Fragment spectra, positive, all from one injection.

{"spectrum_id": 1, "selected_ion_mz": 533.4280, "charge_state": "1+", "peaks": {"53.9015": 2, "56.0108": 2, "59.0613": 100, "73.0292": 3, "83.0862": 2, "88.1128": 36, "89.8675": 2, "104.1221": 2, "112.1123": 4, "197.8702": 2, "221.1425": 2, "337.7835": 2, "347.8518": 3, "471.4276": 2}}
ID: Low-mass fragments fit 88.1128 C5H14N+, 59.0613 C2H7N2+. Candidate ion formulas, none certain: C32H57N2O4+ (70% of fragment height). RT 371 s.

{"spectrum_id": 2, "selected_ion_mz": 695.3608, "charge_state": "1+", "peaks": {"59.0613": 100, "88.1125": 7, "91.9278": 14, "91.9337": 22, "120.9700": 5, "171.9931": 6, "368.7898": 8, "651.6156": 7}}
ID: Low-mass fragments fit 88.1125 C5H14N+, 59.0613 C2H7N2+. RT 379 s.

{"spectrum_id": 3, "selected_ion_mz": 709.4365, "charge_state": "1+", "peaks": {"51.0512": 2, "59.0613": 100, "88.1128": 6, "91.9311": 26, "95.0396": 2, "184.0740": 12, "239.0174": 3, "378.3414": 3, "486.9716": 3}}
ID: Low-mass fragments fit 88.1128 C5H14N+, 59.0613 C2H7N2+. RT 476 s.

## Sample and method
Organism or sample type: Homo sapiens
Acquired on: Q-Exactive
Preparation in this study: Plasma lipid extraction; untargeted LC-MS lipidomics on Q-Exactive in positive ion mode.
Clinical group: early-stage lung cancer
Method: positive mode LC-MS, Q-Exactive
Material: plasma
Study: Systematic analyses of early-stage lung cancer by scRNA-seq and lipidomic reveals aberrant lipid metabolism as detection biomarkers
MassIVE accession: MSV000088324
